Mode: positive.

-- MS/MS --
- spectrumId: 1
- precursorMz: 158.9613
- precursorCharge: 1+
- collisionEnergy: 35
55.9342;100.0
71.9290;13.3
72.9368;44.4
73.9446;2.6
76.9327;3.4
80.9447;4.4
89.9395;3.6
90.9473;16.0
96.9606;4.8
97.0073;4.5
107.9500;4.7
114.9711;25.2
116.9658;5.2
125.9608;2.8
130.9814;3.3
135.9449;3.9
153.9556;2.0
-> Likely inorganic or metal-containing ion. Retention time: 331 s.

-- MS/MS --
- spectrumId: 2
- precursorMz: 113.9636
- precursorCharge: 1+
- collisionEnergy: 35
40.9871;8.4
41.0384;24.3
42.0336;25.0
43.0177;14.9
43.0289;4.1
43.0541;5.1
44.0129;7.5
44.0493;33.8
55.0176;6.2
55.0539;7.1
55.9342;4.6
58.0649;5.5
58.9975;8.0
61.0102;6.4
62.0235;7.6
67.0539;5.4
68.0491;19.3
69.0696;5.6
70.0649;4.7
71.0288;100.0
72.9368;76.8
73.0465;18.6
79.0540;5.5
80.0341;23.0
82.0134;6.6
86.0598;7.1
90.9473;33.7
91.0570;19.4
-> Formula: undetermined. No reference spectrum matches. Retention time: 331 s.

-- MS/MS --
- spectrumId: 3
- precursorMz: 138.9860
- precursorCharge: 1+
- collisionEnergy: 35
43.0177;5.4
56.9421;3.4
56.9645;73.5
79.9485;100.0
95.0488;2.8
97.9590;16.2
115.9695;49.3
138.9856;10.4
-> Likely inorganic or metal-containing ion. Retention time: 333 s.

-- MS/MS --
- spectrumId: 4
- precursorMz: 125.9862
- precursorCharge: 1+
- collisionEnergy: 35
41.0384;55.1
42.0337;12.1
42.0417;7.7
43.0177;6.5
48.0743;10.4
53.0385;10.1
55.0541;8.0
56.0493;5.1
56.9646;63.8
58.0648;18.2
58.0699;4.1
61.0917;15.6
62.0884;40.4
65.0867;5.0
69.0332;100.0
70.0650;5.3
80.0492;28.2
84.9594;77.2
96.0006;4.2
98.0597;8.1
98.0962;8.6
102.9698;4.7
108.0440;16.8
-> Probably not a sample metabolite as such: calcium adduct ion, CaC3H4NO2+. The spectrum may be mixed. Retention time: 333 s.

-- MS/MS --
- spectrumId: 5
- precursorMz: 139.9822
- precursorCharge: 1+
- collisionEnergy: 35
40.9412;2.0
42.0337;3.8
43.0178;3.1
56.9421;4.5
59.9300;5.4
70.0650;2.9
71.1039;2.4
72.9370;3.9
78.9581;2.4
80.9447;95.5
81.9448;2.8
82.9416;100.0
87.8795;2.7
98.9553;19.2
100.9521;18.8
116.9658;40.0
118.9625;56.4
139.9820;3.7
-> Likely inorganic or metal-containing ion. Retention time: 330 s.

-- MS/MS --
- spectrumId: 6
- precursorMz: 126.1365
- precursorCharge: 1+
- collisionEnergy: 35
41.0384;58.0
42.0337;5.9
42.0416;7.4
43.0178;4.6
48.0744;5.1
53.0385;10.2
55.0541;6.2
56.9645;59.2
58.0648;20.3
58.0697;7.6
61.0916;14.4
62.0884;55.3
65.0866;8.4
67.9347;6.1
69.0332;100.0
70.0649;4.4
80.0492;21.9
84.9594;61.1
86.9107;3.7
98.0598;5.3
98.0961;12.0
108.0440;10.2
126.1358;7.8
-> Formula: undetermined. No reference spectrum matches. The spectrum may be mixed. Retention time: 333 s.

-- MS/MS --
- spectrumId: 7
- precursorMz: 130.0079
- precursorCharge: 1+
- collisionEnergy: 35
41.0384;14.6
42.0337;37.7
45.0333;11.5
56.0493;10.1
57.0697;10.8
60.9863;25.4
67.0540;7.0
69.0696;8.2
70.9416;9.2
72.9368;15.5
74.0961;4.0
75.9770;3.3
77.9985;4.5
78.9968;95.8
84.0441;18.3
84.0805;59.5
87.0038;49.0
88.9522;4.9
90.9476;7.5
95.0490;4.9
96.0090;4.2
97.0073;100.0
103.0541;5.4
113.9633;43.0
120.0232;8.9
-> By mass alone: 42.0337 C2H4N+. Formula: undetermined. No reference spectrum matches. Retention time: 331 s.

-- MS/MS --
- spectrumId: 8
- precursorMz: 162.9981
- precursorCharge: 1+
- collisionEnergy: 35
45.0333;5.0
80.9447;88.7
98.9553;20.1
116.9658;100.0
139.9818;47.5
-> Likely inorganic or metal-containing ion. Retention time: 332 s.

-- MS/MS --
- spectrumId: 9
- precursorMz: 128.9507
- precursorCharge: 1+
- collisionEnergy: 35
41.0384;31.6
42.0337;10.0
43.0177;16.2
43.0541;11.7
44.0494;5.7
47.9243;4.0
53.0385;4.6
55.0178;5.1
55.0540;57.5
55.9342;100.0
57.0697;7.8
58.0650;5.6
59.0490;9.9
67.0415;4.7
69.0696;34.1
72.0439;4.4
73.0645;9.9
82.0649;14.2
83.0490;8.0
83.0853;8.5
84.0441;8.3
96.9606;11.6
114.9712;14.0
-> Tentative composition C2H3Cl2O2+. The call may need more than this one scan. Much of the strong signal is not assigned to this ion. Retention time: 332 s.

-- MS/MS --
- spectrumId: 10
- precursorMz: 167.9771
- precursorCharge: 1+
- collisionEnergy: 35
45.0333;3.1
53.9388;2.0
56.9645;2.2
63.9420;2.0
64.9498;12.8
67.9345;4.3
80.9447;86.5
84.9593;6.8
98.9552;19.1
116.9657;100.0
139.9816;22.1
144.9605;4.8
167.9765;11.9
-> Likely inorganic or metal-containing ion. Retention time: 331 s.

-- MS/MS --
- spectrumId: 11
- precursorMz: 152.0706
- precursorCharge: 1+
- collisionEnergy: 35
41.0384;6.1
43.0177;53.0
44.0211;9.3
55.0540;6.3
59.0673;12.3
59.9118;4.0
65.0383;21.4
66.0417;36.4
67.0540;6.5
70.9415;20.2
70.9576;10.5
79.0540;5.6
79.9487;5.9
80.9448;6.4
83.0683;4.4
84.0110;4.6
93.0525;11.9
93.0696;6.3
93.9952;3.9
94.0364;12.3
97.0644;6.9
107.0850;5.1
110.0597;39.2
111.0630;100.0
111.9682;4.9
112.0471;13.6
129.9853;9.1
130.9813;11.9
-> Ion formula C8H10NO2+; adduct and structure open. Possibly formed in the source. Much of the strong signal is not assigned to this ion. Retention time: 330 s.

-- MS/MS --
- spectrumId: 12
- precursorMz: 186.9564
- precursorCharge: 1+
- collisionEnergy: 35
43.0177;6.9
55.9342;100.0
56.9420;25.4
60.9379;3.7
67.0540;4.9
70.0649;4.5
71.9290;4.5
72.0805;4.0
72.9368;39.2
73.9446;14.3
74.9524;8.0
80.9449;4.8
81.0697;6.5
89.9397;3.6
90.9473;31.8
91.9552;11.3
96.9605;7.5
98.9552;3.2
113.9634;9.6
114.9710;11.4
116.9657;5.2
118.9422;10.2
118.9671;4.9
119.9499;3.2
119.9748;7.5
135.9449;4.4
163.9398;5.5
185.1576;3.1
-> Likely inorganic or metal-containing ion. Retention time: 331 s.

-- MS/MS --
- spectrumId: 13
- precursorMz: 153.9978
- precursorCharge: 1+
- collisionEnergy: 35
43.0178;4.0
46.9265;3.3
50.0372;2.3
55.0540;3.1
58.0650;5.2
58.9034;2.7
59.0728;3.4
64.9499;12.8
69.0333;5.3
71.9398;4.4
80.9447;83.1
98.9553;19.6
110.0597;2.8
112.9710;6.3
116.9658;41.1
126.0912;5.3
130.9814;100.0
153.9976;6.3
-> Likely inorganic or metal-containing ion. Retention time: 330 s.

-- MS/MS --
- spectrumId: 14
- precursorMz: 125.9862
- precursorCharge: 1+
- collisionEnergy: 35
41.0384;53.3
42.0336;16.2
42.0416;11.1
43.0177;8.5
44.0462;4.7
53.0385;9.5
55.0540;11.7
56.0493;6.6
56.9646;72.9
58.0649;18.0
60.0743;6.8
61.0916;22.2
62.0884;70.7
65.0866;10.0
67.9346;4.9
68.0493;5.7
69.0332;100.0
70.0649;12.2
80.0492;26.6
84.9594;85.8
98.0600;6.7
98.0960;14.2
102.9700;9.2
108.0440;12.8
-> Probably not a sample metabolite as such: calcium adduct ion, CaC3H4NO2+. The spectrum may be mixed. Retention time: 330 s.

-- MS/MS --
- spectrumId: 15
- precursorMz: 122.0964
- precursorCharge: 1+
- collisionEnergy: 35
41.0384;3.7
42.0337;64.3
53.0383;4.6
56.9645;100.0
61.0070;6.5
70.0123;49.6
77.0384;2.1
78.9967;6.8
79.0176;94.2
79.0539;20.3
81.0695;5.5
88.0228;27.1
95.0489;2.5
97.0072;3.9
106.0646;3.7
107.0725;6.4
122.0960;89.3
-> Ion formula C8H12N+; adduct and structure open. Much of the strong signal is not assigned to this ion. Retention time: 332 s.

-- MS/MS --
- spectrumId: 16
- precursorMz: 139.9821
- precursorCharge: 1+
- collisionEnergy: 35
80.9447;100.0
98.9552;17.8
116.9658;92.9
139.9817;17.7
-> Likely inorganic or metal-containing ion. Retention time: 333 s.

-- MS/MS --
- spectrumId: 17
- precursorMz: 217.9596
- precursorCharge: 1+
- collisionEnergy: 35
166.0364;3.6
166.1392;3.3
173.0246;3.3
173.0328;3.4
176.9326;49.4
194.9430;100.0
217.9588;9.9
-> Likely inorganic or metal-containing ion. Retention time: 333 s.

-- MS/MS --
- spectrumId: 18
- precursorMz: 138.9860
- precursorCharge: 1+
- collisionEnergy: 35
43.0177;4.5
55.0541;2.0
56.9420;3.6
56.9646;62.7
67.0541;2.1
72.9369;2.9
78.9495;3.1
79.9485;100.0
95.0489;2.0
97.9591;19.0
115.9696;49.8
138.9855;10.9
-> Likely inorganic or metal-containing ion. Retention time: 330 s.

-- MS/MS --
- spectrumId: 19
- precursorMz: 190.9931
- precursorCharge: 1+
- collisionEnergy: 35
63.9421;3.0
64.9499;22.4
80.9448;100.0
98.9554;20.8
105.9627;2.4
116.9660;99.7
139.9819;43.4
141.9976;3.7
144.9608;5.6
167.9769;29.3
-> Likely inorganic or metal-containing ion. Retention time: 332 s.

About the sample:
Sample origin: Homo sapiens
Mass spectrometer: Thermo Orbitrap Fusion Lumos Tribrid
Time: day 28 after CAR T infusion
Clinical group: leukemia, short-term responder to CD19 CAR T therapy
Treatment: CD19 CAR T cell therapy
Material: bone marrow serum
Method: reversed-phase positive
Run details: sample source: Bone marrow serum
Project: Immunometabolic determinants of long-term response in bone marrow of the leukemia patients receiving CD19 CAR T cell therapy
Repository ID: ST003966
